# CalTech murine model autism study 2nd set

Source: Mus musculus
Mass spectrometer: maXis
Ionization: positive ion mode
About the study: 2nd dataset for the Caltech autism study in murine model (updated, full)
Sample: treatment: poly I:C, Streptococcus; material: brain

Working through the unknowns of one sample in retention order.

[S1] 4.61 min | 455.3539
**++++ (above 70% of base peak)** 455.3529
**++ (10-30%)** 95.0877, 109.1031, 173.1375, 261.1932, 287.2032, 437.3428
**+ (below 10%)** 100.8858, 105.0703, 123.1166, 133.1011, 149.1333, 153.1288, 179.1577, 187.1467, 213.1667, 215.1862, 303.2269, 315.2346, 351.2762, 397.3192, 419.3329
Composition C30H47O3+; not identified further.

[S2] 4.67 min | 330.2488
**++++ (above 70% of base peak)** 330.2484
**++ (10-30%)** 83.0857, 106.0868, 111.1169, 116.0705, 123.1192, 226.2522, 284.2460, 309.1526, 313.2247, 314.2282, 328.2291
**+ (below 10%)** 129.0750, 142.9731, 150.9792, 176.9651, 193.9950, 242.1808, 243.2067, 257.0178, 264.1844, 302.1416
Neutral losses: NH3 to 313.2247, CH2O2 to 284.2460. Small ions: 116.0705 C5H10NO2+, 111.1169 C8H15+, 106.0868 C4H12NO2+, 83.0857 C6H11+.

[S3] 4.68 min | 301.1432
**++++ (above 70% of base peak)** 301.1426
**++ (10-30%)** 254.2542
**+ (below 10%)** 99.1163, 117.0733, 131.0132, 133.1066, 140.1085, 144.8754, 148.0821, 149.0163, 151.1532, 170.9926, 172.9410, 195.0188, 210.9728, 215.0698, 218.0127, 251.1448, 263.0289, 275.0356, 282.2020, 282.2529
Best ion formula, uncertain: C16H22NaO4+. A better scan would help confirm this.

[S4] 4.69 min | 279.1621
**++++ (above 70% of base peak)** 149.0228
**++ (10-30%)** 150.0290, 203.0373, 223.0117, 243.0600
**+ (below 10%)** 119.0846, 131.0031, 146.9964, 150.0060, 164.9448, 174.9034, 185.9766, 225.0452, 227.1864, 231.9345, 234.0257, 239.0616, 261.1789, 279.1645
Composition C16H23O4+; not identified further. A better scan would help confirm this.

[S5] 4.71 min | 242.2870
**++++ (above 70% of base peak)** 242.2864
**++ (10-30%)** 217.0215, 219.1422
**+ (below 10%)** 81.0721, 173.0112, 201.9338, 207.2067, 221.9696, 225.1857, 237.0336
Best ion formula, uncertain: C16H36N+. A better scan would help confirm this.

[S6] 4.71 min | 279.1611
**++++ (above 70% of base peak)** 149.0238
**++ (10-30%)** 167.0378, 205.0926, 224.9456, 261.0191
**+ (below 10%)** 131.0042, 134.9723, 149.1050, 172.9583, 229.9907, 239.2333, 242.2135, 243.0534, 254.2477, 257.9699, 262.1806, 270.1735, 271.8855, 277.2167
Ion C16H23O4+, likely [M+H]+ of C16H22O4; structure open.
Annotated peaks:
- 149.0238: C8H5O3+
Structure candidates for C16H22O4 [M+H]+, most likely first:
- Dibutyl phthalate, CCCCOC(=O)c1ccccc1C(=O)OCCCC 13%
- Diisobutyl phthalate, CC(C)COC(=O)c1ccccc1C(=O)OCC(C)C 4%
- Octyl hydrogen phthalate, CCCCCCCCOC(=O)c1ccccc1C(=O)O 3%
- not listed 80%

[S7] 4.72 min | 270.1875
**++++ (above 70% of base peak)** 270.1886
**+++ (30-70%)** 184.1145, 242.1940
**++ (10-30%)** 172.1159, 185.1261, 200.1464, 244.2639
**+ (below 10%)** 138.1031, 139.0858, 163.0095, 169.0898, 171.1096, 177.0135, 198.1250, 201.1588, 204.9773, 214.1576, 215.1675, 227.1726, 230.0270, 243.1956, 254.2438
Best ion formula, uncertain: C18H24NO+. A better scan would help confirm this.
Annotated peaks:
- 169.0898: C12H11N+•
- 184.1145: C13H14N+ (loss of C5H10O)
- 200.1464: C14H18N+ (loss of C4H6O)
- 215.1675: C15H21N+•
- 242.1940: C17H24N+ (loss of CO)
- 270.1886: precursor

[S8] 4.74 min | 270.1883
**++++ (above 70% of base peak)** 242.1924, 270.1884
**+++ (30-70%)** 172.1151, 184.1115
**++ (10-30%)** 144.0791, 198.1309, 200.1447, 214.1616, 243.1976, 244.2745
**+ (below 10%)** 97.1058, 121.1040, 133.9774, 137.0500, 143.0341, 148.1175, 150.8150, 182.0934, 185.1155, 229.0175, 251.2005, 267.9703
Best ion formula, uncertain: C18H24NO+. A better scan would help confirm this.
Annotated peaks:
- 198.1309: C14H16N+ (loss of C4H8O)
- 200.1447: C14H18N+ (loss of C4H6O)
- 214.1616: C15H20N+ (loss of C3H4O)
- 242.1924: C17H24N+ (loss of CO)
- 270.1884: precursor

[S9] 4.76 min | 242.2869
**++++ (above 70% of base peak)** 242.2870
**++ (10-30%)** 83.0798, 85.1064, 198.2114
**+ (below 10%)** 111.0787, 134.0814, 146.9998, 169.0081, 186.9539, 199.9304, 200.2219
Best ion formula, uncertain: C16H36N+. A better scan would help confirm this.

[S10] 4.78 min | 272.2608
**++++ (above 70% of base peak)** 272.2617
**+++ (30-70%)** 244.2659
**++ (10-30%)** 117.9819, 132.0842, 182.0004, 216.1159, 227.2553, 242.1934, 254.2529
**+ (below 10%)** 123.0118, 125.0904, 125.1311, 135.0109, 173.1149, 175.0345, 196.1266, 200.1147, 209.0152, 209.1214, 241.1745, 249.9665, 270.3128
Best ion formula, uncertain: C16H34NO2+.

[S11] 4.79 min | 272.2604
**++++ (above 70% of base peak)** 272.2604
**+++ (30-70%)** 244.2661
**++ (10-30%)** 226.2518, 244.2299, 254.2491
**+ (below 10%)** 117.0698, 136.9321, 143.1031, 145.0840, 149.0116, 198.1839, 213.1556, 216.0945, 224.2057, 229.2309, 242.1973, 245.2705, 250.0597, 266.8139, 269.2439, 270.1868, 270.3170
Composition C16H34NO2+; not identified further.

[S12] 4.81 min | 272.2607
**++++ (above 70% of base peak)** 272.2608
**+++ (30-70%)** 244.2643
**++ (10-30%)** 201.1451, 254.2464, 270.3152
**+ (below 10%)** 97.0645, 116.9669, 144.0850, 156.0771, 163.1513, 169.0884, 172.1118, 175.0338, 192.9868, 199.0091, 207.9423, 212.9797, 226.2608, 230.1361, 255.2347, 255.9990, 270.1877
Best ion formula, uncertain: C16H34NO2+.

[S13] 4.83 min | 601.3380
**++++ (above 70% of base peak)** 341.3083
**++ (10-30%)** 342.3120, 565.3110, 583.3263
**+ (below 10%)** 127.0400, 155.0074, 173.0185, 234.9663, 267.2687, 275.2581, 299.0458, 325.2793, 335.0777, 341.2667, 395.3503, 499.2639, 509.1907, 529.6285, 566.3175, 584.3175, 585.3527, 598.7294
Probably LPI 18:0, C27H53O12P, as [M+H]+. A better scan would help confirm this.
Annotated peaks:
- 335.0777: C9H20O11P+
- 341.3083: C21H41O3+
- 583.3263: C27H52O11P+ (loss of H2O)

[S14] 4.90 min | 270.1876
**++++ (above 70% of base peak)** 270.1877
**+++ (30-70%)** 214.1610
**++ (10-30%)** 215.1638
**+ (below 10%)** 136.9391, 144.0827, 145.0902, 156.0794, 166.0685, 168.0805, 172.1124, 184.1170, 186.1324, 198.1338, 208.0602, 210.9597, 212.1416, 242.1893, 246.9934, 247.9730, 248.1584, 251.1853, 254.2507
Ion C18H24NO+, likely [M+H]+ of C18H23NO; structure open. A better scan would help confirm this.
Annotated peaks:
- 144.0827: C10H10N+
- 172.1124: C12H14N+ (loss of C6H10O)
- 214.1610: C15H20N+ (loss of C3H4O)
- 270.1877: precursor

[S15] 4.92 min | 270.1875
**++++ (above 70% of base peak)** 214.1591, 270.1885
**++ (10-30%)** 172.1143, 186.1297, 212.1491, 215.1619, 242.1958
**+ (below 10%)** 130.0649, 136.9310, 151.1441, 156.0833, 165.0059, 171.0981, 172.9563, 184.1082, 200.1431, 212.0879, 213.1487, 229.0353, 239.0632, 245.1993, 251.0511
Best ion formula, uncertain: C18H24NO+. A better scan would help confirm this.

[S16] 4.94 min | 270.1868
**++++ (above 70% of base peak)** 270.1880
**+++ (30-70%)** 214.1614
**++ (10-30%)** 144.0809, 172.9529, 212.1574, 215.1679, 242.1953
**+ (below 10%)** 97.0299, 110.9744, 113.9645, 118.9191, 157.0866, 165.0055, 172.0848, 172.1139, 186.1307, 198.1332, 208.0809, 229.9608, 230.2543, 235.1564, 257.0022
Ion C18H24NO+, likely [M+H]+ of C18H23NO; structure open.

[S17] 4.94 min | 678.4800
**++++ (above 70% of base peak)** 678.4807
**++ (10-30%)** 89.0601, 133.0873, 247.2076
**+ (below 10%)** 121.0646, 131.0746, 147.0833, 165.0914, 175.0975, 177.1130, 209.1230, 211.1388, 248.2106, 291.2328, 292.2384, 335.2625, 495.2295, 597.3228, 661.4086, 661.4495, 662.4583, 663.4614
Best ion formula, uncertain: C35H68NO11+.
Annotated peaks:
- 89.0601: C4H9O2+
- 121.0646: C8H9O+
- 133.0873: C6H13O3+
- 165.0914: C10H13O2+
- 175.0975: C8H15O4+
- 177.1130: C8H17O4+
- 209.1230: C15H15N+•
- 211.1388: C15H17N+•
- 247.2076: C17H27O+
- 291.2328: C19H31O2+
- 335.2625: C21H35O3+
- 678.4807: precursor

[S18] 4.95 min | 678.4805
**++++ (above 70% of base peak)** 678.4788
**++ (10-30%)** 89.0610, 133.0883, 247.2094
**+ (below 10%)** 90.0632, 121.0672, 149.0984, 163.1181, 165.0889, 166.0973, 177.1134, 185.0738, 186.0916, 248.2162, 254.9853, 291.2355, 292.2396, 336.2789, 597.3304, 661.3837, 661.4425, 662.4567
Best ion formula, uncertain: C35H68NO11+.
Annotated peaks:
- 89.0610: C4H9O2+
- 133.0883: C6H13O3+
- 149.0984: C10H13O+
- 177.1134: C8H17O4+
- 186.0916: C12H12NO+
- 247.2094: C17H27O+
- 291.2355: C19H31O2+
- 336.2789: C17H38NO5+
- 662.4567: C34H64NO11+ (loss of CH4)
- 678.4788: precursor

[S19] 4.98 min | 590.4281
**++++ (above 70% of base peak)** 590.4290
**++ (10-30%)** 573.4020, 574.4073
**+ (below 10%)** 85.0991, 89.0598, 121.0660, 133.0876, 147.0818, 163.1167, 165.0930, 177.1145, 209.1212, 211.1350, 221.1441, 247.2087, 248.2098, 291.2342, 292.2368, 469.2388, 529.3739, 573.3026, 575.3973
[M+NH4]+ of C31H56O9; a weak lead is CCCCCCCCCc1ccc(OCCOCCOCCOCCOCCOCCOCCOCCO)cc1 or something close to it.
Annotated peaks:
- 121.0660: C8H9O+
- 147.0818: C10H11O+
- 165.0930: C10H13O2+
- 209.1212: C15H15N+•
- 211.1350: C12H19O3+
- 247.2087: C17H27O+
- 291.2342: C19H31O2+
- 529.3739: C29H53O8+ (loss of C2H7NO)
- 573.4020: C31H57O9+ (loss of NH3)
- 590.4290: precursor
Structure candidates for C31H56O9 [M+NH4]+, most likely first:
- CCCCCCC(C)(C)c1ccc(OCCOCCOCCOCCOCCOCCOCCOCCO)cc1 19%
- CCCCCCCCCc1ccc(OCCOCCOCCOCCOCCOCCOCCOCCO)cc1 18%
- not listed 63%

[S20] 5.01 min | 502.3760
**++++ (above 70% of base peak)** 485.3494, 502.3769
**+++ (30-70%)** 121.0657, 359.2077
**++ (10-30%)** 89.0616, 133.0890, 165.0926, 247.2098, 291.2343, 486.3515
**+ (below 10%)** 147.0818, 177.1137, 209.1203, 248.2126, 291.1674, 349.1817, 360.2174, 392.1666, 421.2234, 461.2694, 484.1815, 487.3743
Ion C27H52NO7+, likely [M+NH4]+ of C27H48O7; structure open. A better scan would help confirm this.
Annotated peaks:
- 121.0657: C8H9O+
- 147.0818: C10H11O+
- 165.0926: C10H13O2+
- 209.1203: C12H17O3+
- 359.2077: C18H31O7+
- 485.3494: C27H49O7+ (loss of NH3)
- 502.3769: precursor
Structure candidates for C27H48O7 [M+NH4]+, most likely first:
- CCCCCCC(C)(C)c1ccc(OCCOCCOCCOCCOCCOCCO)cc1 11%
- CCCCCCCCCc1ccc(OCCOCCOCCOCCOCCOCCO)cc1 10%
- not listed 79%

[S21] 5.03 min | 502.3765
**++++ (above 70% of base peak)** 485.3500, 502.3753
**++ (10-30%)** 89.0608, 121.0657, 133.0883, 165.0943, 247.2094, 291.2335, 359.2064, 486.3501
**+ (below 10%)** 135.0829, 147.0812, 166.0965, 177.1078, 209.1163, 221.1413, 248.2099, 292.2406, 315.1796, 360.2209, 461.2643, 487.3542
Best ion formula, uncertain: C27H52NO7+.
Annotated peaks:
- 121.0657: C8H9O+
- 147.0812: C10H11O+
- 247.2094: C17H27O+
- 485.3500: C27H49O7+ (loss of NH3)
- 486.3501: C26H48NO7+ (loss of CH4)
- 502.3753: precursor

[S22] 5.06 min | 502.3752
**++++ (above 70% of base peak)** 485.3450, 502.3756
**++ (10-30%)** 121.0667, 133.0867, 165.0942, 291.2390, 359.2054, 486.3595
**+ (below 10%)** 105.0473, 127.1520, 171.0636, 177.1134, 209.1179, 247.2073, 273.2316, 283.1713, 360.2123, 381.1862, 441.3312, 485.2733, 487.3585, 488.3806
Best ion formula, uncertain: C27H52NO7+. A better scan would help confirm this.
